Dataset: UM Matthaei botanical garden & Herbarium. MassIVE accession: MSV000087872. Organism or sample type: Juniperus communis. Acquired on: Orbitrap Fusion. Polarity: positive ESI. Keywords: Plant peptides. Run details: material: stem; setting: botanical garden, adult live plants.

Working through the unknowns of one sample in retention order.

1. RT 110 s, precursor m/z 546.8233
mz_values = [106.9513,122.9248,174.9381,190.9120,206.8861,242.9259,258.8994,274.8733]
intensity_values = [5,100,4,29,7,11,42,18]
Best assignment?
Reads as inorganic or metal-containing ion. (p = 0.80)

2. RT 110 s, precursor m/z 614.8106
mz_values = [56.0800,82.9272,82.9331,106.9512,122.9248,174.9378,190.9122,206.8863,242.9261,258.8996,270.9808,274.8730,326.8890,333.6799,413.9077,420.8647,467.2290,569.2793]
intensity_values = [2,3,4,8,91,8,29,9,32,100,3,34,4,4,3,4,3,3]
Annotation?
Reads as inorganic or metal-containing ion. (p = 0.80)

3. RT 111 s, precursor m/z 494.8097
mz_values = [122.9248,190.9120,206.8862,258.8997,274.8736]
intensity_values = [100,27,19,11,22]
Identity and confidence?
Reads as inorganic or metal-containing ion. (p = 0.80)

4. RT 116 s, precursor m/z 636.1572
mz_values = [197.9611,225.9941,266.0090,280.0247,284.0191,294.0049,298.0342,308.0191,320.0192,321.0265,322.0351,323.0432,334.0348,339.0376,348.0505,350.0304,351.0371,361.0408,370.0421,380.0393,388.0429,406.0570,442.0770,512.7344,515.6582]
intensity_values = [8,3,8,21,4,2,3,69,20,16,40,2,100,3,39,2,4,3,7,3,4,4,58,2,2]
assignment = ["","","","","","","","","","","","","","","C19H10NO6+","","","","C14H12NO11+","","","","C21H16NO10+","",""]
What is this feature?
Best ion formula, uncertain: C28H30NO16+. (p = 0.51)

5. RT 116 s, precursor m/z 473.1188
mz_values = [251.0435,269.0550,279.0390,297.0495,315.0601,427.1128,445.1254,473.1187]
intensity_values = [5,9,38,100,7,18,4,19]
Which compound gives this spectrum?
Candidate ion formulas, none certain: C22H21N2O10+, score 0.69; C18H27NaO11P+, score 0.25. The first would be C22H20N2O10 as [M+H]+. Under C22H21N2O10+: fragment formulas: 427.1128 C21H19N2O8+, 315.0601 C15H11N2O6+, 297.0495 C15H9N2O5+, 269.0550 C14H9N2O4+. Precursor loses CH2O2 to 427.1128.

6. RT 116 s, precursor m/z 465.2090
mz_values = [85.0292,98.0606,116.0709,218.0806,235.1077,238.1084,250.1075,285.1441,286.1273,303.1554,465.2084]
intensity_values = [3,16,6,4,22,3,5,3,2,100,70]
assignment = ["","C5H8NO+","C5H10NO2+","","C12H15N2O3+","","C13H16NO4+","","","C13H23N2O6+","precursor"]
Best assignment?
[M+H]+ of C19H32N2O11; a weak lead is COC1=C(NC(CCC(N)=O)COC2OC(CO)C(O)C(O)C2O)CC(O)(CO)CC1=O or something close to it. (p = 0.51).
Ranked candidates for C19H32N2O11 [M+H]+: COC1=C(NC(CCC(N)=O)COC2OC(CO)C(O)C(O)C2O)CC(O)(CO)CC1=O: 0.38; COC1=C(NC(CCC(N)=O)COC2C(CO)OC(O)C(O)C2O)CC(O)(CO)CC1=O: 0.18; COC1=C(NC(CO)CCC(N)=O)CC(CO)(OC2C(CO)OC(O)C(O)C2O)CC1=O: 0.03; something else: 0.41

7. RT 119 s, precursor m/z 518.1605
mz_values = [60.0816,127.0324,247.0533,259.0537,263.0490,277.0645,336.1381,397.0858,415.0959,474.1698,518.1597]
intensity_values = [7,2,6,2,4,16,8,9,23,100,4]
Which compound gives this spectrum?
Candidate ion formulas, none certain: C32H24NO6+, score 0.48. Precursor loses CO2 to 474.1698. Fragments with one fitting formula: 60.0816 C3H10N+.

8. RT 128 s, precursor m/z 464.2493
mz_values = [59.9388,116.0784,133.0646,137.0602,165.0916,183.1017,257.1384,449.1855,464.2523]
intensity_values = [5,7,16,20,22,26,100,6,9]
assignment = ["","","C9H9O+","C8H9O2+","C10H13O2+","C10H15O3+","C13H21O5+","","precursor"]
Best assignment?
C21H38NO10+; most likely C21H34O10 as [M+NH4]+. No structure assigned. (p = 0.79)

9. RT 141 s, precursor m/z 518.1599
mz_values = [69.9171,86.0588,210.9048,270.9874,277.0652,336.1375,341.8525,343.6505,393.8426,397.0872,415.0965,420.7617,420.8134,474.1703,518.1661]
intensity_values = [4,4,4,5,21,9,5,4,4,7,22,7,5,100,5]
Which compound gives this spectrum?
Candidate ion formulas, none certain: C32H24NO6+, score 0.43. Precursor loses CO2 to 474.1703.

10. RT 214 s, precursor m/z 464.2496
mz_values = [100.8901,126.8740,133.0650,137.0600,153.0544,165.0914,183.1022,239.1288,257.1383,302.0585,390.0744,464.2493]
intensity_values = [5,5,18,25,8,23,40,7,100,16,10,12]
assignment = ["","","C9H9O+","C8H9O2+","C8H9O3+","C10H13O2+","C10H15O3+","C13H19O4+","C13H21O5+","","","precursor"]
What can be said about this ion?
C21H38NO10+; most likely C21H34O10 as [M+NH4]+. No structure assigned. (p = 0.79)

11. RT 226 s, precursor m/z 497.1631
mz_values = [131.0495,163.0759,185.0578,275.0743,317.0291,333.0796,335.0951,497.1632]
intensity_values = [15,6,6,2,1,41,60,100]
assignment = ["C9H7O+","C10H11O2+","C10H10NaO2+","","","C11H18NaO10+","C11H20NaO10+","precursor"]
What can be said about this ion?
C21H30NaO12+; most likely C21H30O12 as [M+Na]+. No structure assigned. Likely class: Fatty Acyls. (p = 0.99).
Ranked candidates for C21H30O12 [M+Na]+: COc1cc(C=CCOC2OC(COC3OCC(O)(CO)C3O)C(O)C(O)C2O)ccc1O: 0.14; something else: 0.86

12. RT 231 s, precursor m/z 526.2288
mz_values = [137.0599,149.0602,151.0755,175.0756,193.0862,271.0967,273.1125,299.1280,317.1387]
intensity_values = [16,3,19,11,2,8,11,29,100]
assignment = ["C8H9O2+","","C9H11O2+","C11H11O2+","","C16H15O4+","C16H17O4+","C18H19O4+","C18H21O5+"]
Annotation?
[M+NH4]+ of C25H32O11; a weak lead is 4,7'-Epoxy-3'-methoxy-4',5,9,9'-lignanetetrol 9'-glucoside, COc1cc(C2Oc3c(O)cc(CCCO)cc3C2COC2OC(CO)C(O)C(O)C2O)ccc1O or something close to it. Likely class: 2-arylbenzofuran flavonoids. (p = 0.52).
Ranked candidates for C25H32O11 [M+NH4]+: 4,7'-Epoxy-3'-methoxy-4',5,9,9'-lignanetetrol 9'-glucoside, COc1cc(C2Oc3c(O)cc(CCCO)cc3C2COC2OC(CO)C(O)C(O)C2O)ccc1O: 0.28; Massonianoside D, COc1cc(C2Oc3c(O)cc(CCCO)cc3C2CO)ccc1OC1OC(CO)C(O)C(O)C1O: 0.04; something else: 0.68

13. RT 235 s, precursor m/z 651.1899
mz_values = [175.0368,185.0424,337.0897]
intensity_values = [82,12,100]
assignment = ["C8H8NaO3+","C6H10NaO5+","C14H18NaO8+"]
Which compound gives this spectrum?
Best ion formula, uncertain: C28H36NaO16+. Likely class: Organooxygen compounds. (p = 0.68)

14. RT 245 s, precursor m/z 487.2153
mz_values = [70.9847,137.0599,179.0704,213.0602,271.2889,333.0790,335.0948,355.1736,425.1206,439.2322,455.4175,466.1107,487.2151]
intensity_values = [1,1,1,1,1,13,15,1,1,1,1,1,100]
assignment = ["","C8H9O2+","C10H11O3+","C6H13O8+","","C11H18NaO10+","C11H20NaO10+","C16H28NaO7+","","","","","precursor"]
Annotation?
[M+Na]+ of C21H36O11; a weak lead is C=CC(C)(CCC=C(C)CO)OC1OC(COC2OCC(O)C(O)C2O)C(O)C(O)C1O or something close to it. Likely class: Fatty Acyls. (p = 0.51).
Ranked candidates for C21H36O11 [M+Na]+: C=CC(C)(CCC=C(C)CO)OC1OC(COC2OCC(O)C(O)C2O)C(O)C(O)C1O: 0.15; something else: 0.85

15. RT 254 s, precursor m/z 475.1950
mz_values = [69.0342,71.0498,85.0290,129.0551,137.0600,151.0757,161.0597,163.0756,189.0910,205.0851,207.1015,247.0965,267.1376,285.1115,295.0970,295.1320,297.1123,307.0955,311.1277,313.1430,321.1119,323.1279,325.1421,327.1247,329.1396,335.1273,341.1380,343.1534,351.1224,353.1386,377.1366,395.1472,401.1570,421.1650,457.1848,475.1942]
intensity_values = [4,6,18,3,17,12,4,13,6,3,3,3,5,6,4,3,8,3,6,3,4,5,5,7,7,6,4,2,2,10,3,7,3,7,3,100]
assignment = ["C4H5O+","C4H7O+","C4H5O2+","C6H9O3+","C8H9O2+","C9H11O2+","C10H9O2+","C10H11O2+","C12H13O2+","C12H13O3+","C12H15O3+","C14H15O4+","C18H19O2+","C17H17O4+","C18H15O4+","C19H19O3+","C18H17O4+","","C19H19O4+","C19H21O4+","","C20H19O4+","C20H21O4+","C19H19O5+","C19H21O5+","","C20H21O5+","C20H23O5+","","C21H21O5+","","C23H23O6+ loss of C2H8O3","","C25H25O6+ loss of 3 H2O","C25H29O8+ loss of H2O","precursor"]
Annotation?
Best ion formula, uncertain: C25H31O9+. (p = 0.79).
Ranked candidates for C25H32O10 [M+H-H2O]+: Massonianoside B, COc1cc(C2Oc3c(O)cc(CCCO)cc3C2CO)ccc1OC1OC(C)C(O)C(O)C1O: 0.20; something else: 0.80

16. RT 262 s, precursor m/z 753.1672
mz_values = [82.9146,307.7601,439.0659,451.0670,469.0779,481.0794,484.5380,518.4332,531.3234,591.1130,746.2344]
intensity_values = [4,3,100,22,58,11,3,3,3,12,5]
assignment = ["","","C22H15O10+","C23H15O10+","C23H17O11+","C24H17O11+","","","","C30H23O13+",""]
Best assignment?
Best ion formula, uncertain: C36H33O18+. (p = 0.81)
